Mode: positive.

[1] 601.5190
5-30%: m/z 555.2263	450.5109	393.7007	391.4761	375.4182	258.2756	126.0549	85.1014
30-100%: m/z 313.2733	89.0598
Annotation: By mass alone: 126.0549 C6H8NO2+, 89.0598 C4H9O2+, 85.1014 C6H13+. Ranked ion formulas (unconfirmed): C39H69O4+, score 0.22. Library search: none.

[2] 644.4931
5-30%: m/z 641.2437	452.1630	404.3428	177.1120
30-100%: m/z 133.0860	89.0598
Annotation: [M+NH4]+ of C32H66O11; a weak lead is CCCCCCCCCCCCOCCOCCOCCOCCOCCOCCOCCOCCOCCOCCO or something close to it.
Peak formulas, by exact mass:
- 89.0598 C4H9O2+
- 133.0860 C6H13O3+
- 177.1120 C8H17O4+
Structure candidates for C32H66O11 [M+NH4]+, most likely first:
- CCCCCCCCCCCCOCCOCCOCCOCCOCCOCCOCCOCCOCCOCCO (62%)
- something else (38%)

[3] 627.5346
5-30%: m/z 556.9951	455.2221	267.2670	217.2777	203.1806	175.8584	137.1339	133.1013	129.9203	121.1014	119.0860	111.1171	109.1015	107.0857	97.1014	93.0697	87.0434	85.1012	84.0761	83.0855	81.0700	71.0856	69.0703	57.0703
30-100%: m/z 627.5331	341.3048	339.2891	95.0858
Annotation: Tentative composition C41H71O4+.
Peak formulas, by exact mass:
- 57.0703 C4H9+
- 69.0703 C5H9+
- 71.0856 C5H11+
- 81.0700 C6H9+
- 83.0855 C6H11+
- 85.1012 C6H13+
- 87.0434 C4H7O2+
- 93.0697 C7H9+
- 95.0858 C7H11+
- 97.1014 C7H13+
- 107.0857 C8H11+
- 109.1015 C8H13+
- 111.1171 C8H15+
- 119.0860 C9H11+
- 121.1014 C9H13+
- 133.1013 C10H13+
- 203.1806 C15H23+
- 339.2891 C21H39O3+
- 341.3048 C21H41O3+
- 627.5331 C41H71O4+ (precursor)

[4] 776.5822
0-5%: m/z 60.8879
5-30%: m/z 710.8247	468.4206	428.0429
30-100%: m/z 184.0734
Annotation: A weak lead: PC 34:1;O, C42H82NO9P, [M+H]+.
Peak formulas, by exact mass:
- 184.0734 C5H15NO4P+

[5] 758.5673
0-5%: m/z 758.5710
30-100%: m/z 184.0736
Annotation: C42H81NO8P+; most likely C42H80NO8P as [M+H]+. No structure assigned.
Peak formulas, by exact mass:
- 184.0736 C5H15NO4P+
- 758.5710 C42H81NO8P+ (precursor)

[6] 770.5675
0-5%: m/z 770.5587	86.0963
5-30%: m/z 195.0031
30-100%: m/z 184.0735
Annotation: Tentative composition C43H81NO8P+.
Peak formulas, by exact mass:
- 184.0735 C5H15NO4P+

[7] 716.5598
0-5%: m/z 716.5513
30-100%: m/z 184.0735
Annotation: Probably PC O-32:2, C40H78NO7P, as [M+H]+. This scan alone may not settle the call.
Peak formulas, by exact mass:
- 184.0735 C5H15NO4P+
- 716.5513 C40H79NO7P+ (precursor)

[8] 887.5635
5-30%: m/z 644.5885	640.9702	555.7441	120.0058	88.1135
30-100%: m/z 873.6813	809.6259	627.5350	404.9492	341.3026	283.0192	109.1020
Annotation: Tentative composition C47H84O13P+.

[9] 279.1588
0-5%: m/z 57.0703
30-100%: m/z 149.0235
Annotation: [M+H]+ of C16H22O4; a weak lead is Diisobutyl phthalate, CC(C)COC(=O)c1ccccc1C(=O)OCC(C)C or something close to it.
Peak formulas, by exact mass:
- 57.0703 C4H9+
- 149.0235 C8H5O3+
Structure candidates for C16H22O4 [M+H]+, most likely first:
- Diisobutyl phthalate, CC(C)COC(=O)c1ccccc1C(=O)OCC(C)C (34%)
- Octyl hydrogen phthalate, CCCCCCCCOC(=O)c1ccccc1C(=O)O (11%)
- Dibutyl phthalate, CCCCOC(=O)c1ccccc1C(=O)OCCCC (11%)
- something else (44%)

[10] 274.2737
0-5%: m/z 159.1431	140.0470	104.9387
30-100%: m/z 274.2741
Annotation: Tentative composition C16H36NO2+.

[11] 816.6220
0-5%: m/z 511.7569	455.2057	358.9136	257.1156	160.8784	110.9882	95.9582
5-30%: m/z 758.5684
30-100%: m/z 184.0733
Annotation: A weak lead: SM 39:4;O4, C44H83N2O8P, [M+NH4]+.
Peak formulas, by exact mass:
- 184.0733 C5H15NO4P+
- 758.5684 C42H81NO8P+

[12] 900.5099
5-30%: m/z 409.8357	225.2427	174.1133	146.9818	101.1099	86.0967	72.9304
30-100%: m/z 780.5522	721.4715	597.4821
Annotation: By mass alone: 174.1133 C8H16NO3+, 86.0967 C5H12N+. No confident formula. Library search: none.

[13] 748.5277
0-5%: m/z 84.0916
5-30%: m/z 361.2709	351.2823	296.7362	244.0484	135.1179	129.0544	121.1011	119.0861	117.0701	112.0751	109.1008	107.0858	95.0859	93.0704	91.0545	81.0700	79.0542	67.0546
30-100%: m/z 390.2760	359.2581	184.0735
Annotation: A weak lead: PE O-38:7, C43H74NO7P, [M+H]+.
Peak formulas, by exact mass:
- 67.0546 C5H7+
- 79.0542 C6H7+
- 81.0700 C6H9+
- 91.0545 C7H7+
- 93.0704 C7H9+
- 95.0859 C7H11+
- 107.0858 C8H11+
- 109.1008 C8H13+
- 112.0751 C6H10NO+
- 117.0701 C9H9+
- 119.0861 C9H11+
- 121.1011 C9H13+
- 129.0544 C6H9O3+
- 184.0735 C5H15NO4P+
- 359.2581 C23H35O3+
- 390.2760 C20H41NO4P+

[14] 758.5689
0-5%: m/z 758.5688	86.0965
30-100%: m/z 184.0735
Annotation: C42H81NO8P+; most likely C42H80NO8P as [M+H]+. No structure assigned.
Peak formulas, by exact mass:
- 184.0735 C5H15NO4P+
- 758.5688 C42H81NO8P+ (precursor)

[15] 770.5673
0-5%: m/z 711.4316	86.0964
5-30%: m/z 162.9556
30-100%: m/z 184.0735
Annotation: Tentative composition C43H81NO8P+.
Peak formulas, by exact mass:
- 184.0735 C5H15NO4P+

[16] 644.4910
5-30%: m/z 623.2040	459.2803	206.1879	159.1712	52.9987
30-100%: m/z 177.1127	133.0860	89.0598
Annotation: C32H70NO11+; most likely C32H66O11 as [M+NH4]+. No structure assigned.
Peak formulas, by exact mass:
- 89.0598 C4H9O2+
- 133.0860 C6H13O3+
- 177.1127 C8H17O4+
- 459.2803 C20H43O11+
Structure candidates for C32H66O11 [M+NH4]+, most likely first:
- CCCCCCCCCCCCOCCOCCOCCOCCOCCOCCOCCOCCOCCOCCO (37%)
- CC(C)CC(C)CC(CC(C)C)OCCOCCOCCOCCOCCOCCOCCOCCOCCOCCO (6%)
- CCCCCCCCCCC(C)OCCOCCOCCOCCOCCOCCOCCOCCOCCOCCO (in silico) (4%)
- something else (53%)

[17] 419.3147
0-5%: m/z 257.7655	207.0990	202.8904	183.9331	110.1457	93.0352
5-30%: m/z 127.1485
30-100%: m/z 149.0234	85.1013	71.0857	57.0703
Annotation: By mass alone: 127.1485 C9H19+, 85.1013 C6H13+, 71.0857 C5H11+, 57.0703 C4H9+. Ranked ion formulas (unconfirmed): C26H43O4+, score 0.47. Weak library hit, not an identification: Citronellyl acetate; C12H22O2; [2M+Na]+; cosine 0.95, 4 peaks.

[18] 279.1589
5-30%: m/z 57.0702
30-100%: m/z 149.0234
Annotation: C16H23O4+; most likely C16H22O4 as [M+H]+. No structure assigned. Class: Benzene and substituted derivatives.
Peak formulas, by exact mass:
- 57.0702 C4H9+
- 149.0234 C8H5O3+
Structure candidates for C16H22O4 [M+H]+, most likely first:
- Dibutyl phthalate, CCCCOC(=O)c1ccccc1C(=O)OCCCC (30%)
- Diisobutyl phthalate, CC(C)COC(=O)c1ccccc1C(=O)OCC(C)C (10%)
- Octyl hydrogen phthalate, CCCCCCCCOC(=O)c1ccccc1C(=O)O (8%)
- something else (52%)

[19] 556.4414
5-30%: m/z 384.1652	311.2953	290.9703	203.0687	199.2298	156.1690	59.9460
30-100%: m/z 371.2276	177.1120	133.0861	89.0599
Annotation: Likely Octaethylene glycol monododecyl ether, CCCCCCCCCCCCOCCOCCOCCOCCOCCOCCOCCOCCO or a close isomer (C28H58O9, [M+NH4]+). Class: Organooxygen compounds.
Peak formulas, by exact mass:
- 89.0599 C4H9O2+
- 133.0861 C6H13O3+
- 177.1120 C8H17O4+
- 371.2276 C16H35O9+
Structure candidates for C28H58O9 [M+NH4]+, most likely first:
- Octaethylene glycol monododecyl ether, CCCCCCCCCCCCOCCOCCOCCOCCOCCOCCOCCOCCO (74%)
- something else (26%)

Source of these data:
Species: Homo sapiens
MS platform: Thermo Q Exactive Orbitrap
Preparation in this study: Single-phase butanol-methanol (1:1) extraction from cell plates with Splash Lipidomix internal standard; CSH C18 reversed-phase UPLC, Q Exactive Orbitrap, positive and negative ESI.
Run details: material: LNCaP AI cells; extract: butanol-methanol (1:1); method: positive polarity, reversed-phase C18; strain: LNCaP AI; chromatography: Reversed phase; Acquity CSH C18 (100 x 2.1mm, 1.7um)
Project: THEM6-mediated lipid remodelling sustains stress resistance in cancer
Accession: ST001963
